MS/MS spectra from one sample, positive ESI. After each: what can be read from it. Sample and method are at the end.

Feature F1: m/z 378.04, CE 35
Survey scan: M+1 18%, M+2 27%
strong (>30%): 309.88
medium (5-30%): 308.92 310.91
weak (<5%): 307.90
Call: Tentative composition C15H17Cl3N3O2+. The selected precursor is its M+2 isotope peak. Retention time: 2233 s.

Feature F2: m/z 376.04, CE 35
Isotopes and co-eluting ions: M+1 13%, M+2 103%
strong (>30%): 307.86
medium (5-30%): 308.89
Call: Tentative composition C15H17Cl3N3O2+. This scan alone may not settle the call. Retention time: 2234 s.

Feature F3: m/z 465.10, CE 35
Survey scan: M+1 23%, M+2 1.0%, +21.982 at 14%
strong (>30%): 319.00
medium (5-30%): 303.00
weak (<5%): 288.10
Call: Tentative composition C21H21O12+. This scan alone may not settle the call. Retention time: 2238 s.

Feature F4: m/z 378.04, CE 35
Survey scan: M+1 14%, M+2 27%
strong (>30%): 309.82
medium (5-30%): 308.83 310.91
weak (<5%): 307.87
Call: Tentative composition C15H17Cl3N3O2+. The selected precursor is its M+2 isotope peak. Retention time: 2239 s.

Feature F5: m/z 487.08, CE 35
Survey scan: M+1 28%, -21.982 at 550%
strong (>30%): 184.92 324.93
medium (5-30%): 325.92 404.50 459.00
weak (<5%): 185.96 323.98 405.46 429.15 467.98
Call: Tentative composition C21H20NaO12+. Another ion of the same compound would help confirm this. Retention time: 2245 s.

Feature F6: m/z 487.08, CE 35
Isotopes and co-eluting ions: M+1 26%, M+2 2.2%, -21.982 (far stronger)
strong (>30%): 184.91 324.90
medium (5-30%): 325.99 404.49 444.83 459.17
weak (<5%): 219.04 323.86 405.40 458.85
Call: Tentative composition C21H20NaO12+. Another ion of the same compound would help confirm this. Retention time: 2251 s.

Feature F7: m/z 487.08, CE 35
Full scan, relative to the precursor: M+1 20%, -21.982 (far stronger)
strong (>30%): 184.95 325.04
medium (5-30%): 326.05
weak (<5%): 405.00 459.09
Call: Tentative composition C21H20NaO12+. Another ion of the same compound would help confirm this. Retention time: 2262 s.

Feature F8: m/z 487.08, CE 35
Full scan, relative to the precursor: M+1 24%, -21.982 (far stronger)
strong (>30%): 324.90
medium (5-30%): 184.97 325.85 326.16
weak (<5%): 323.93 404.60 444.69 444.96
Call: Tentative composition C21H20NaO12+. Another ion of the same compound would help confirm this. Retention time: 2268 s.

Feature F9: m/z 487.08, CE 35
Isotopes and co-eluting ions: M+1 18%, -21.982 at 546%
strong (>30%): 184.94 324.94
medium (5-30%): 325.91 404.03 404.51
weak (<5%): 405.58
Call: Tentative composition C21H20NaO12+. Another ion of the same compound would help confirm this. Retention time: 2283 s.

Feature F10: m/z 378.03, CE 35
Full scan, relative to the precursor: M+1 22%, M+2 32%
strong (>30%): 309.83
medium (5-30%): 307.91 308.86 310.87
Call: Tentative composition C15H17Cl3N3O2+. The selected precursor is its M+2 isotope peak. Retention time: 2286 s.

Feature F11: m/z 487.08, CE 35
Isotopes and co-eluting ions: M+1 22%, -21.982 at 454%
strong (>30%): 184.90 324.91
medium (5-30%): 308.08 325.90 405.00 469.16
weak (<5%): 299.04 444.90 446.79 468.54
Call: Tentative composition C21H20NaO12+. Another ion of the same compound would help confirm this. Retention time: 2289 s.

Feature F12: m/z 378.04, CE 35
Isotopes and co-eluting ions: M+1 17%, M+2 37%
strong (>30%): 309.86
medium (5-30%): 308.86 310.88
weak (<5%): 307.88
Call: Tentative composition C15H17Cl3N3O2+. The selected precursor is its M+2 isotope peak. Retention time: 2292 s.

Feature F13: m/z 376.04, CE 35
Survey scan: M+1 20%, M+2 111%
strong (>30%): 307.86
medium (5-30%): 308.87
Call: Tentative composition C15H17Cl3N3O2+. This scan alone may not settle the call. Retention time: 2296 s.

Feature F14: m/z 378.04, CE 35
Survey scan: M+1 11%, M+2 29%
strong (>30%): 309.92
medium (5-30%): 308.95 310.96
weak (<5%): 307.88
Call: Tentative composition C15H17Cl3N3O2+. The selected precursor is its M+2 isotope peak. Retention time: 2299 s.

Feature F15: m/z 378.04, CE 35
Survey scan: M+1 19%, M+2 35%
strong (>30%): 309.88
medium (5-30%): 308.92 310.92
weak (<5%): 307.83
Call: Tentative composition C15H17Cl3N3O2+. The selected precursor is its M+2 isotope peak. Retention time: 2313 s.

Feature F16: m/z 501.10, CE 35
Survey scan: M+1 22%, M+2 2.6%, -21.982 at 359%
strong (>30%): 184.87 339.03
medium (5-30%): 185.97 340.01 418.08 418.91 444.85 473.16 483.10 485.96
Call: Tentative composition C22H22NaO12+. Another ion of the same compound would help confirm this. Retention time: 2314 s.

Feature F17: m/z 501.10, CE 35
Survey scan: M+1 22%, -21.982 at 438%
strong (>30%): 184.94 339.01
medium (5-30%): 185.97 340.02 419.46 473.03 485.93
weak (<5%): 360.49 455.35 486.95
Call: Tentative composition C22H22NaO12+. Another ion of the same compound would help confirm this. Retention time: 2326 s.

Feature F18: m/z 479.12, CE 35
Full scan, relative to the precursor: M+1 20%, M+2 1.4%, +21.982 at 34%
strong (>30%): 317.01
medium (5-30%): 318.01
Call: Tentative composition C22H23O12+. This scan alone may not settle the call. Retention time: 2330 s.

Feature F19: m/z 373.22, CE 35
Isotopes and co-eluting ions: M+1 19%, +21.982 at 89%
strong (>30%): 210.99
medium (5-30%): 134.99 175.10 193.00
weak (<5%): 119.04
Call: Tentative composition C19H33O7+. The call may need more than this one scan. Retention time: 2350 s.

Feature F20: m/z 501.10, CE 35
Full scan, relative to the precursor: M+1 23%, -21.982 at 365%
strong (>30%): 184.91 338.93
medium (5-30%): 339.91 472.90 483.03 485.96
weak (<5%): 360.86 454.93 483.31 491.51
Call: Tentative composition C22H22NaO12+. Another ion of the same compound would help confirm this. Retention time: 2365 s.

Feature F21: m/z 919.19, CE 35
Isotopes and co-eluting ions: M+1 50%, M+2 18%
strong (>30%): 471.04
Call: [2M+Na]+ of C21H20O11; a weak lead is Luteolin-7-glucoside, O=c1cc(-c2ccc(O)c(O)c2)oc2cc(OC3OC(CO)C(O)C(O)C3O)cc(O)c12 or something close to it. Another ion of the same compound would help confirm this. Confidence 0.52. Retention time: 2376 s.

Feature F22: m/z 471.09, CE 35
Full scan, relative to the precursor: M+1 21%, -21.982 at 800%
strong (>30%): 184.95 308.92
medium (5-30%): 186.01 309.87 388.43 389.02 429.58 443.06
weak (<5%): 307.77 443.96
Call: Composition C21H20NaO11+; not identified further. Another ion of the same compound would help confirm this. Retention time: 2377 s.

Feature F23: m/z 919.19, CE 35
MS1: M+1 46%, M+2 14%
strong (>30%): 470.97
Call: [2M+Na]+ of C21H20O11; a weak lead is Luteolin-7-glucoside, O=c1cc(-c2ccc(O)c(O)c2)oc2cc(OC3OC(CO)C(O)C(O)C3O)cc(O)c12 or something close to it. Another ion of the same compound would help confirm this. Confidence 0.51. Retention time: 2388 s.

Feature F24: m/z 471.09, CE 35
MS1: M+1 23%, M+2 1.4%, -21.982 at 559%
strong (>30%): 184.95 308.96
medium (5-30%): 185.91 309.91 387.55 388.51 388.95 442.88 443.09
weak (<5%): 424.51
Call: Tentative composition C21H20NaO11+. Another ion of the same compound would help confirm this. Retention time: 2389 s.

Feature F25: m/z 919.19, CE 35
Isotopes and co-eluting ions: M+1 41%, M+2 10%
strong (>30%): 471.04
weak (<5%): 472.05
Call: [2M+Na]+ of C21H20O11; a weak lead is Luteolin-7-glucoside, O=c1cc(-c2ccc(O)c(O)c2)oc2cc(OC3OC(CO)C(O)C(O)C3O)cc(O)c12 or something close to it. Another ion of the same compound would help confirm this. Confidence 0.52. Retention time: 2393 s.

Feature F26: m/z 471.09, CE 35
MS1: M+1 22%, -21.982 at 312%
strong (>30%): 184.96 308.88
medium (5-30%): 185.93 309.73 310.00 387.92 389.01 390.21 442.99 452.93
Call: Tentative composition C21H20NaO11+. Another ion of the same compound would help confirm this. Retention time: 2394 s.

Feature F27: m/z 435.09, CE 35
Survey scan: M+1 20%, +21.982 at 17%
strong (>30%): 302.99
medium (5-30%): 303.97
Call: Tentative composition C20H19O11+. This scan alone may not settle the call. Retention time: 2397 s.

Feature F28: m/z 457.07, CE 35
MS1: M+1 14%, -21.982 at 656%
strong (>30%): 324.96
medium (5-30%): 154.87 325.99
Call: Tentative composition C20H18NaO11+. Another ion of the same compound would help confirm this. Retention time: 2399 s.

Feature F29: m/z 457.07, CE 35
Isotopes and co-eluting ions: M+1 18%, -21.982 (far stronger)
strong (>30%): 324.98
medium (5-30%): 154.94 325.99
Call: Tentative composition C20H18NaO11+. Another ion of the same compound would help confirm this. Retention time: 2405 s.

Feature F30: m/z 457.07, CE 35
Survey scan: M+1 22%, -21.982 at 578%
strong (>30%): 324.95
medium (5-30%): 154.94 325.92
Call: Tentative composition C20H18NaO11+. Another ion of the same compound would help confirm this. Retention time: 2417 s.

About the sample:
Source given for the study: Lotus japonicus
Mass spectrometer: LTQ-FT (Thermo Fisher Scientific)
Run details: organism: Lotus japonicus; tissue: stem; ecotype: B-129
Study: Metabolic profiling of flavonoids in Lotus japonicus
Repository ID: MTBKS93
